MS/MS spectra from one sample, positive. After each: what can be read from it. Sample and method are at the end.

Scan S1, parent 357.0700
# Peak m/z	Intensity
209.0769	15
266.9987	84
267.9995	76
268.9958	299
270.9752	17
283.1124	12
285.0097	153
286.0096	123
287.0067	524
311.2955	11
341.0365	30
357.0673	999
Candidate ion formulas, none certain: C17H13N2O7+ (54% of fragment height). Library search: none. Retention 13.7 min.

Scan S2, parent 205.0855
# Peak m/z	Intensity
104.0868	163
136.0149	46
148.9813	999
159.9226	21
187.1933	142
Best ion formula, uncertain: C12H13O3+. A better scan would help confirm this. Some main peaks are unassigned, so the spectrum may be mixed. Retention 13.7 min.

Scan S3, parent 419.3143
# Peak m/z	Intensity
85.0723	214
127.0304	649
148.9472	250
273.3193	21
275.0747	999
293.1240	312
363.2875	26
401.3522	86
Composition C26H43O4+; not identified further. A better scan would help confirm this. Some main peaks are unassigned, so the spectrum may be mixed. Retention 13.8 min.

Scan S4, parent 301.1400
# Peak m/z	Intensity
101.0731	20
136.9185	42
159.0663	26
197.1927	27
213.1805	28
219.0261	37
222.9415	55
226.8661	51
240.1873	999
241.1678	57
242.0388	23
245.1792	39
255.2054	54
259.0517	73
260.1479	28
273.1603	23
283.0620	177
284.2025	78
Composition C16H22NaO4+; not identified further. This ion alone may not settle the call. Retention 13.8 min.

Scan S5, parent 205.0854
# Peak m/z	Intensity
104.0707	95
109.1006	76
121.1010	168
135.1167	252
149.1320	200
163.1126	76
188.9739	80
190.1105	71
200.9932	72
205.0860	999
Composition C12H13O3+; not identified further. A better scan would help confirm this. Retention 13.8 min.

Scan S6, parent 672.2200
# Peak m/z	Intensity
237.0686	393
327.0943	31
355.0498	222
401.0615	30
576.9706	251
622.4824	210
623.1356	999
Reads as siloxane background ion. A better scan would help confirm this. (p = 0.93). Retention 13.9 min.

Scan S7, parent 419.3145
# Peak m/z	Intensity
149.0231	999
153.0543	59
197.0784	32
Ion C26H43O4+, likely [M+H]+ of C26H42O4; structure open. Class: Benzene and substituted derivatives. (p = 0.83). Retention 14.0 min.
Annotated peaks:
153.0543 = C8H9O3+
149.0231 = C8H5O3+
Chance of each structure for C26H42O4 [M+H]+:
Diisononyl phthalate, CC(C)CCCCCCOC(=O)c1ccccc1C(=O)OCCCCCCC(C)C, p=0.14
CCCCC(C)COC(=O)c1ccccc1C(=O)OCCC(C)CC(C)CCCC, p=0.11
Dinonyl phthalate, CCCCCCCCCOC(=O)c1ccccc1C(=O)OCCCCCCCCC, p=0.08
Octyl decyl phthalate, CCCCCCCCCCOC(=O)c1ccccc1C(=O)OCCCCCCCC, p=0.07
2-O-butan-2-yl 1-O-tetradecyl benzene-1,2-dicarboxylate, CCCCCCCCCCCCCCOC(=O)c1ccccc1C(=O)OC(C)CC, p=0.03
none of these, p=0.57

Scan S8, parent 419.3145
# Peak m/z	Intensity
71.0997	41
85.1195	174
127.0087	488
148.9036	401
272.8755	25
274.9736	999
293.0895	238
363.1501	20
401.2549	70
Composition C26H43O4+; not identified further. A better scan would help confirm this. Some main peaks are unassigned, so the spectrum may be mixed. Retention 14.0 min.

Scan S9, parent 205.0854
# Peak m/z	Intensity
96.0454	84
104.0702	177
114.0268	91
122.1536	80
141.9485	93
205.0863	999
Composition C12H13O3+; not identified further. A better scan would help confirm this. Retention 14.0 min.

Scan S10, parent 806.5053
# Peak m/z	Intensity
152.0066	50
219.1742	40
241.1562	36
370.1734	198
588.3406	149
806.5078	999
[M+Na]+ of C48H69N3O6; a weak lead is CC(C)Cc1cc(Cn2c(=O)n(Cc3cc(CC(C)C)c(O)c(C(C)(C)C)c3)c(=O)n(Cc3cc(CC(C)C)c(O)c(C(C)(C)C)c3)c2=O)cc(C(C)(C)C)c1O or something close to it. Class: Benzene and substituted derivatives. (p = 0.51). Retention 14.1 min.
Annotated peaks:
806.5078 = C48H69N3NaO6+ (precursor)
370.1734 = C18H25N3NaO4+
241.1562 = C15H22NaO+
219.1742 = C15H23O+
152.0066 = C3H3N3NaO3+
Chance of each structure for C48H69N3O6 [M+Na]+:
Irganox 3114, CC(C)(C)c1cc(Cn2c(=O)n(Cc3cc(C(C)(C)C)c(O)c(C(C)(C)C)c3)c(=O)n(Cc3cc(C(C)(C)C)c(O)c(C(C)(C)C)c3)c2=O)cc(C(C)(C)C)c1O, p=0.30
CC(C)Cc1cc(Cn2c(=O)n(Cc3cc(CC(C)C)c(O)c(C(C)(C)C)c3)c(=O)n(Cc3cc(CC(C)C)c(O)c(C(C)(C)C)c3)c2=O)cc(C(C)(C)C)c1O, p=0.03
none of these, p=0.67

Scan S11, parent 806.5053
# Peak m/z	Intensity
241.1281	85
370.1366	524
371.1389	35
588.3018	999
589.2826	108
Ion C48H69N3NaO6+, likely [M+Na]+ of C48H69N3O6; structure open. Class: Benzene and substituted derivatives. A better scan would help confirm this. (p = 0.75). Retention 14.1 min.
Annotated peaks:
588.3018 = C32H43N3NaO6+
370.1366 = C17H21N3NaO5+
Chance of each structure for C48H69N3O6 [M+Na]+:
Irganox 3114, CC(C)(C)c1cc(Cn2c(=O)n(Cc3cc(C(C)(C)C)c(O)c(C(C)(C)C)c3)c(=O)n(Cc3cc(C(C)(C)C)c(O)c(C(C)(C)C)c3)c2=O)cc(C(C)(C)C)c1O, p=0.30
none of these, p=0.70

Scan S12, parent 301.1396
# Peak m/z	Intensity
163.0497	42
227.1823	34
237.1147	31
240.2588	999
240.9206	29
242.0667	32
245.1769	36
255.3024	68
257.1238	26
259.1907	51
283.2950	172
Best ion formula, uncertain: C16H22NaO4+. A better scan would help confirm this. Retention 14.1 min.

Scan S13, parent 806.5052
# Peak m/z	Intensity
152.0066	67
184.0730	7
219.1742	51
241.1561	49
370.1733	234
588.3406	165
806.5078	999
[M+Na]+ of C48H69N3O6; a weak lead is CC(C)Cc1cc(Cn2c(=O)n(Cc3cc(CC(C)C)c(O)c(C(C)(C)C)c3)c(=O)n(Cc3cc(CC(C)C)c(O)c(C(C)(C)C)c3)c2=O)cc(C(C)(C)C)c1O or something close to it. Class: Benzene and substituted derivatives. (p = 0.51). Retention 14.2 min.
Annotated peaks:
806.5078 = C48H69N3NaO6+ (precursor)
370.1733 = C18H25N3NaO4+
241.1561 = C15H22NaO+
219.1742 = C15H23O+
152.0066 = C3H3N3NaO3+
Chance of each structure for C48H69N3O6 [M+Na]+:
Irganox 3114, CC(C)(C)c1cc(Cn2c(=O)n(Cc3cc(C(C)(C)C)c(O)c(C(C)(C)C)c3)c(=O)n(Cc3cc(C(C)(C)C)c(O)c(C(C)(C)C)c3)c2=O)cc(C(C)(C)C)c1O, p=0.30
CC(C)Cc1cc(Cn2c(=O)n(Cc3cc(CC(C)C)c(O)c(C(C)(C)C)c3)c(=O)n(Cc3cc(CC(C)C)c(O)c(C(C)(C)C)c3)c2=O)cc(C(C)(C)C)c1O, p=0.03
none of these, p=0.67

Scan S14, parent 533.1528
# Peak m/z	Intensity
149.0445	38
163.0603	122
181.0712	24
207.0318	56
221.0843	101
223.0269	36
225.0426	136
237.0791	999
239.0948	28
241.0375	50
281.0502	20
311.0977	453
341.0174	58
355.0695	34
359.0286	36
Small ions: 163.0603 C6H11O5+. Candidate ion formulas, none certain: C20H29N4O11S+ (100% of fragment height). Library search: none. Retention 14.3 min.

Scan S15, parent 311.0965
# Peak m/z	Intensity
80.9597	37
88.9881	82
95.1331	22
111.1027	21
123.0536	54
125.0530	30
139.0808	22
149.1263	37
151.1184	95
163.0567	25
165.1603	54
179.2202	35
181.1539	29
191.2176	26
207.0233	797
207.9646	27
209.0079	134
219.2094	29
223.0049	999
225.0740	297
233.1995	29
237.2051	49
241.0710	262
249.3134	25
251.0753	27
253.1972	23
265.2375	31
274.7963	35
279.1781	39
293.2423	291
Reads as siloxane background ion. A better scan would help confirm this. (p = 0.93). Retention 14.3 min.

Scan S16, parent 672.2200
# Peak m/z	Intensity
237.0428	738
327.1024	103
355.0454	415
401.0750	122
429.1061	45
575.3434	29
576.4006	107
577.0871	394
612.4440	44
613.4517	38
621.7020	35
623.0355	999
Reads as siloxane background ion. A better scan would help confirm this. (p = 0.93). Retention 14.4 min.

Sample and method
Sample origin: Homo sapiens
Mass spectrometer: LTQ Velos ETD
Study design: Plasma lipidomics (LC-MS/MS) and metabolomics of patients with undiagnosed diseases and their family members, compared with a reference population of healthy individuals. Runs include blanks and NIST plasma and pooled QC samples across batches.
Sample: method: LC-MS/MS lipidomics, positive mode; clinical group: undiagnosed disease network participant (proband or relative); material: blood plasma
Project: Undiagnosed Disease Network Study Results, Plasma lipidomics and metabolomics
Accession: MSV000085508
